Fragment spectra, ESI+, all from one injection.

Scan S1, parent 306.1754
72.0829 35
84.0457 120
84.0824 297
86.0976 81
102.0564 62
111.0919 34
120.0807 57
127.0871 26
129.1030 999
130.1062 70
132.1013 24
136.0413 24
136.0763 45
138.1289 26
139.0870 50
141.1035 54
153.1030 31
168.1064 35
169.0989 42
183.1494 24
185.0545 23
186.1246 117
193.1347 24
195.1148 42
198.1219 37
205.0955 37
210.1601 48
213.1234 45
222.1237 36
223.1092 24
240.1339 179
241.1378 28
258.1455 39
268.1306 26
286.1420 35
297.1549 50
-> Formula: undetermined. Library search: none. Observed at 53 s.

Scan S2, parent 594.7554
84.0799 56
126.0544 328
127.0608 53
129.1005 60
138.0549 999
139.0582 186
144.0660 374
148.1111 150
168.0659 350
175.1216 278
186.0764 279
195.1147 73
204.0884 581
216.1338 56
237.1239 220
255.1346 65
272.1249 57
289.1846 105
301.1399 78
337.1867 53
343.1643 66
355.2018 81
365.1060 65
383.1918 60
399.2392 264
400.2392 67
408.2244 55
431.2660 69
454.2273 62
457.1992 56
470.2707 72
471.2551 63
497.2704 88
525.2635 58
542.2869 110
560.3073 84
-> Fragments with one fitting formula: 168.0659 C8H10NO3+, 144.0660 C6H10NO3+. Formula: undetermined. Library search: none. Observed at 40 s.

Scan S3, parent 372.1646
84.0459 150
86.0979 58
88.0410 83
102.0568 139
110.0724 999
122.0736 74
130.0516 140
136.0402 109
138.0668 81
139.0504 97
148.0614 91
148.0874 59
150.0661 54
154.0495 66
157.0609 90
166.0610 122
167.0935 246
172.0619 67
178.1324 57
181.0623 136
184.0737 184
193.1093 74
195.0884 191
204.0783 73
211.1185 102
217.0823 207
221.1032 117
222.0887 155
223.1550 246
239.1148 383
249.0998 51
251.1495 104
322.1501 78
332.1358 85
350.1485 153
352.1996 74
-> Fragments with one fitting formula: 167.0935 C7H11N4O+, 166.0610 C7H8N3O2+, 157.0609 C6H9N2O3+, 150.0661 C7H8N3O+, 148.0874 C8H10N3+, 139.0504 C6H7N2O2+, 138.0668 C6H8N3O+. Formula: undetermined. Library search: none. Observed at 48 s.

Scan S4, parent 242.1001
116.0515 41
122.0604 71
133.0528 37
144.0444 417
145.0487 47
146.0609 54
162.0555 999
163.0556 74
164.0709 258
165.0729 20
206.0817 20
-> Ion formula C9H17NNaO5+; adduct and structure open. This ion alone may not settle the call. Observed at 33 s.

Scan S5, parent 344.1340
70.0680 34
73.0294 25
81.0368 22
84.0823 23
85.0307 57
91.0442 26
97.0334 30
99.0455 28
103.0549 56 C8H7+
104.0558 28
115.0862 33
120.0816 999 C8H10N+
121.0874 38
127.0394 47 C6H7O3+
129.1035 54
131.0486 48 C9H7O+
136.0625 425
137.0665 24
143.0811 65
145.0508 59 C6H9O4+ loss of C9H13NO4
161.0972 34
166.0865 425 C9H12NO2+ loss of C6H10O6
181.0978 101
209.0931 74
215.1415 65
-> Ion formula probably C15H22NO8+. Estimated probability 0.80. Observed at 29 s.
Chance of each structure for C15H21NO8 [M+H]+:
  O=C(O)C(Cc1ccccc1)NC(=O)C(O)C(O)C(O)C(O)CO: 0.21
  not listed: 0.79

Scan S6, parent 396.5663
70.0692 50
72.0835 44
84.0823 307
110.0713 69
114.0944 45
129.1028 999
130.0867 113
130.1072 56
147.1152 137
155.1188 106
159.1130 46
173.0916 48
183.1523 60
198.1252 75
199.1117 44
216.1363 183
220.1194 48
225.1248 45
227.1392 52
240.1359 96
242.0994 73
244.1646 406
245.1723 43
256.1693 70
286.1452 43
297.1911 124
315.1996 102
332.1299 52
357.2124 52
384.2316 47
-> Fragments with one fitting formula: 155.1188 C8H15N2O+, 130.0867 C6H12NO2+, 129.1028 C6H13N2O+, 110.0713 C5H8N3+. Formula: undetermined. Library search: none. Observed at 32 s.

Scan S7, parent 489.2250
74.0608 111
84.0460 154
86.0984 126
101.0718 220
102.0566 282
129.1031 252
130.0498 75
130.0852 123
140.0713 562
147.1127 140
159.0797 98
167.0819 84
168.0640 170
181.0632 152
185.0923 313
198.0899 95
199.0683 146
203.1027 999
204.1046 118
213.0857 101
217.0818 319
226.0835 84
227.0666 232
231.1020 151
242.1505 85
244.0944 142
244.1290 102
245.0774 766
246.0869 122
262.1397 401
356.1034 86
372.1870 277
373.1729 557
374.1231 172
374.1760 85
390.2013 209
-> Fragments with one fitting formula: 167.0819 C8H11N2O2+, 147.1127 C6H15N2O2+, 140.0713 C7H10NO2+, 130.0498 C5H8NO3+, 129.1031 C6H13N2O+, 101.0718 C4H9N2O+, 74.0608 C3H8NO+. Formula: undetermined. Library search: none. Observed at 36 s.

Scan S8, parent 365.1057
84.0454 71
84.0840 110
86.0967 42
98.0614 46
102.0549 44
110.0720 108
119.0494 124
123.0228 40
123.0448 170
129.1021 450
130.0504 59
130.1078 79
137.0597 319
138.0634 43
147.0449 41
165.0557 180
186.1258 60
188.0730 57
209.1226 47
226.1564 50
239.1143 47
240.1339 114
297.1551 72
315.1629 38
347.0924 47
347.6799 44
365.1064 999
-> Fragments with one fitting formula: 130.0504 C5H8NO3+, 123.0448 C7H7O2+, 102.0549 C4H8NO2+, 86.0967 C5H12N+. Formula: undetermined. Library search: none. Observed at 52 s.

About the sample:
Source given for the study: food fermentation metagenome
MS platform: maXis
Preparation in this study: Ethanol extraction (FoodOmics protocol); C18 reversed-phase UHPLC on a Bruker maXis Impact QTOF, positive polarity, LC-MS and LC-MS/MS.
Study design: Longitudinal metabolomics of milk fermented into yogurt, including home-fermented yogurt, used as a tutorial dataset. The design contrasts yogurt samples with the unfermented milk.
Method: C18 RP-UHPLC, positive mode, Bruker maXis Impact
Treatment: fermented with yogurt culture
Material: yogurt (milk with yogurt culture)
Extract: ethanol
Project: Qiime2 Metabolomics Plugin - Tutorial - Longitudinal Data
MassIVE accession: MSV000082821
